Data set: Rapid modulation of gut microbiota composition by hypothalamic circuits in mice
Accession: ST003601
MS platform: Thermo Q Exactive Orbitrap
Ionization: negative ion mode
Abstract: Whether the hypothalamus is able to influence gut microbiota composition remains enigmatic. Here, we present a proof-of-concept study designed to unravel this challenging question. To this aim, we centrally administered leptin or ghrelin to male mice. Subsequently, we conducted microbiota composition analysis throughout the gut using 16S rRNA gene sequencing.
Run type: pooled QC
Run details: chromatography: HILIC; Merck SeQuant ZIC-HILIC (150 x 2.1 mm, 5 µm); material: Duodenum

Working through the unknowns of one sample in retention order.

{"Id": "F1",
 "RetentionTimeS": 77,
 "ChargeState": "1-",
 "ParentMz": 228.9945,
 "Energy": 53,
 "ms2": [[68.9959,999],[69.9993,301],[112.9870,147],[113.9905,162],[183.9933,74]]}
The ion is C4H3F6O4-. A better scan would help confirm this. Estimated probability 0.97.
Fragment ions: 68.9959 CF3-

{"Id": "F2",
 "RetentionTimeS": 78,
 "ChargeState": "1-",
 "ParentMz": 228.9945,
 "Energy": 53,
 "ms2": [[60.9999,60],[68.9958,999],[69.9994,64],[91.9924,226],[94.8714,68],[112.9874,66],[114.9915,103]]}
The ion is C4H3F6O4-. A better scan would help confirm this. Estimated probability 0.96.
Fragment ions: 68.9958 CF3-

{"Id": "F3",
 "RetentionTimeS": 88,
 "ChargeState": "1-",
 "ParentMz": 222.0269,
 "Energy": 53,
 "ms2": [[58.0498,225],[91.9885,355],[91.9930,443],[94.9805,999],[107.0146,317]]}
C7H12NO3S2-; most likely C7H13NO3S2 as [M-H]-. No structure assigned. A better scan would help confirm this. Estimated probability 0.78.
Fragment ions: 94.9805 CH3O3S-
Possible structures for C7H13NO3S2 [M-H]- (probability): 2-acetamido-3-(methylsulfanylmethylsulfanyl)propanoic acid, CSCSCC(NC(C)=O)C(=O)O: 0.39; CCSSCC(NC(C)=O)C(=O)O (in silico): 0.03; other: 0.58

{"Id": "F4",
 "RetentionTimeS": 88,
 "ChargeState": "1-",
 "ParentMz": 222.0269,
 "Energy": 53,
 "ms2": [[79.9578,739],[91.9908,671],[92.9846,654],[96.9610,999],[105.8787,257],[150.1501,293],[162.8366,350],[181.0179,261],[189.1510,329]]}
Likely inorganic or metal-containing ion. Estimated probability 0.80.

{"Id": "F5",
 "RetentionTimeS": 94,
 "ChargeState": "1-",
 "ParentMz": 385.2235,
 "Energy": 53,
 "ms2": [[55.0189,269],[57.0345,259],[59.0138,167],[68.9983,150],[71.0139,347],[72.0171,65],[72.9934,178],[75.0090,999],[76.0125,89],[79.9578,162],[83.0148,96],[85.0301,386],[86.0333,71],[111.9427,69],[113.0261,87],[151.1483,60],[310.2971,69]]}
Best ion formula, uncertain: C20H33O7-. Estimated probability 0.67.
Fragment ions: 85.0301 C4H5O2-; 83.0148 C4H3O2-; 75.0090 C2H3O3-; 72.9934 C2HO3-; 71.0139 C3H3O2-; 68.9983 C3HO2-; 59.0138 C2H3O2-; 57.0345 C3H5O-; 55.0189 C3H3O-

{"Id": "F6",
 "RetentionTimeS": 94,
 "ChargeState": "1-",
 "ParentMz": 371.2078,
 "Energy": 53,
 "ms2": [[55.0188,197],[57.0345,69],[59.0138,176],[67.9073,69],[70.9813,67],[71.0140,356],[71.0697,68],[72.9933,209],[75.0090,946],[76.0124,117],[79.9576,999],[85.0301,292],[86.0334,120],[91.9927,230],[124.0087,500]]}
Best ion formula, uncertain: C19H31O7-. A better scan would help confirm this. Estimated probability 0.69.
Fragment ions: 85.0301 C4H5O2-; 75.0090 C2H3O3-; 72.9933 C2HO3-; 71.0140 C3H3O2-; 59.0138 C2H3O2-; 57.0345 C3H5O-; 55.0188 C3H3O-

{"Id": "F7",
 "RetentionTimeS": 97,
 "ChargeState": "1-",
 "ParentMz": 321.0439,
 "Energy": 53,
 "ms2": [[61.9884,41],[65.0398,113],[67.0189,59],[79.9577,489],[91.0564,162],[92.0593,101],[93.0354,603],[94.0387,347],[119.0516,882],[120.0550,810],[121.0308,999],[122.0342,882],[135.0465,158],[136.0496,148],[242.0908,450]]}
C15H13O6S-; most likely C15H14O6S as [M-H]-. No structure assigned.

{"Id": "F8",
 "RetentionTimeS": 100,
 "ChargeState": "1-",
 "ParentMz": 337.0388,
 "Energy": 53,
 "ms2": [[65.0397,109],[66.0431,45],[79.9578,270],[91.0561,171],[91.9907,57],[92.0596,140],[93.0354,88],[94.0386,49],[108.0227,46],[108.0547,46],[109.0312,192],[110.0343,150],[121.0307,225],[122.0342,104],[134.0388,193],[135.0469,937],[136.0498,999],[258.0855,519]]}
The ion is C15H13O7S-. A better scan would help confirm this. Some main peaks are unassigned, so the spectrum may be mixed.

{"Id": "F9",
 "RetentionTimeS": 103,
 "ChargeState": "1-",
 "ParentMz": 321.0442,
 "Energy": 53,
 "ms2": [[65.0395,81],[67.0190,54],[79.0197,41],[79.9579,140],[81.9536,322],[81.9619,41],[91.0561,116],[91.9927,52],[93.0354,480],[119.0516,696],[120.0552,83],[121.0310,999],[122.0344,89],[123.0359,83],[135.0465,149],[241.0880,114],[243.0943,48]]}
The ion is C15H13O6S-.

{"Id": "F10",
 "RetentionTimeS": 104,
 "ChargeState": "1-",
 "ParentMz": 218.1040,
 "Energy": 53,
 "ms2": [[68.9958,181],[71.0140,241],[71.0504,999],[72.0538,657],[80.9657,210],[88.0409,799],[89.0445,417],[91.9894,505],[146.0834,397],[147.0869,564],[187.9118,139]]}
Likely pantothenic acid, CC(C)(CO)C(O)C(=O)NCCC(=O)O (C9H17NO5, [M-H]-).

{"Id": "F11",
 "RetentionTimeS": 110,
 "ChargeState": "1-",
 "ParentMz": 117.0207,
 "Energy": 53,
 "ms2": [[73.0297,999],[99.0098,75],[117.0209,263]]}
Likely inorganic or metal-containing ion. A better scan would help confirm this. Estimated probability 0.78.

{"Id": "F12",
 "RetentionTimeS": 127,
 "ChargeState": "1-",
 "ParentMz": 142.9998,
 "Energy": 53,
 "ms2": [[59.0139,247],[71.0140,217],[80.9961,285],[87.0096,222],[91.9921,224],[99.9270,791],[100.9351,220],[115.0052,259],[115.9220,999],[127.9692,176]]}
Neutral losses: CO to 115.0052. Small ions: 71.0140 C3H3O2-. No confident formula. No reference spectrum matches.

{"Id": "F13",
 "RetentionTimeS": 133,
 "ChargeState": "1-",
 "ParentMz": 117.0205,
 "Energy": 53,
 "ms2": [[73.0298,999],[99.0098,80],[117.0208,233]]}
Best ion formula, uncertain: C5HN4-. This ion alone may not settle the call.

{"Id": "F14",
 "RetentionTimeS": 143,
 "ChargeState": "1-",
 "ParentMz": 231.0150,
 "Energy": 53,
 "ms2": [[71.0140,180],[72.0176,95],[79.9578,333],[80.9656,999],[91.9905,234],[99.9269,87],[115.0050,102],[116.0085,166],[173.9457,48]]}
Small ions: 71.0140 C3H3O2-. Formula candidates: C9H11O3S2- (67% of fragment height). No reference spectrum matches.

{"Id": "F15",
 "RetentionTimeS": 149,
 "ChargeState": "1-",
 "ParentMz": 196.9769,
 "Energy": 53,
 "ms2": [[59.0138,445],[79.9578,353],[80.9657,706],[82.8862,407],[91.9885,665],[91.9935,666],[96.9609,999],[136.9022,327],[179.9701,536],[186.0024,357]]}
Likely inorganic or metal-containing ion. Estimated probability 0.65.

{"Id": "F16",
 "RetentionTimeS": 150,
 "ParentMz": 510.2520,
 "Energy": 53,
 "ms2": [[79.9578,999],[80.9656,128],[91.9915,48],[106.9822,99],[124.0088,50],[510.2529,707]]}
Best ion formula, uncertain: C26H40NO7S-. Estimated probability 0.68.
Fragment ions: 510.2529 C26H40NO7S- precursor; 80.9656 HO3S-

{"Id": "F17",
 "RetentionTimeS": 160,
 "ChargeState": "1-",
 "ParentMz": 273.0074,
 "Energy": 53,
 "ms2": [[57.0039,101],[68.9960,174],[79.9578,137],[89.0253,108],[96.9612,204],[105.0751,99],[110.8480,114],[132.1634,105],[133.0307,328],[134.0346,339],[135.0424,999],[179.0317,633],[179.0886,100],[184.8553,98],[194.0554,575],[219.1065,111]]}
Best ion formula, uncertain: C10H9O7S-. Some main peaks are unassigned, so the spectrum may be mixed.

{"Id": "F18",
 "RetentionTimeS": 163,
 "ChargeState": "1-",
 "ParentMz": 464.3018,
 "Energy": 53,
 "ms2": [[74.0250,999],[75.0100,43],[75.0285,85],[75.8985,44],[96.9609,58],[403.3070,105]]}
[M-H]- of C26H43NO6; probably glycocholic acid, CC(CCC(=O)NCC(=O)O)C1CCC2C3C(O)CC4CC(O)CCC4(C)C3CC(O)C12C or a near isomer. Estimated probability 0.79.
Fragment ions: 74.0250 C2H4NO2-
Possible structures for C26H43NO6 [M-H]- (probability): glycohyocholic acid, CC(CCC(=O)NCC(=O)O)C1CCC2C3C(O)C(O)C4CC(O)CCC4(C)C3CCC12C: 0.08; glycocholic acid, CC(CCC(=O)NCC(=O)O)C1CCC2C3C(O)CC4CC(O)CCC4(C)C3CC(O)C12C: 0.05; CC(CCC(=O)NCC(=O)O)C1CCC2C3CC(O)C4CC(O)CCC4(C)C3CC(O)C12C: 0.04; CC(CCC(=O)NCC(=O)O)C1CCC2C3(O)CCC4CC(O)CCC4(C)C3CC(O)C12C: 0.03; other: 0.80

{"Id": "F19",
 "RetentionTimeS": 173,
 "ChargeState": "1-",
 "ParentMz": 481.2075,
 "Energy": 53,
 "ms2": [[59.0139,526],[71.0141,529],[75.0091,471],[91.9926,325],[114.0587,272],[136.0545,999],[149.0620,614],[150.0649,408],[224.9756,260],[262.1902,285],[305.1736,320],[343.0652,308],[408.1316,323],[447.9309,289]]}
Best ion formula, uncertain: C24H33O10-. A better scan would help confirm this.
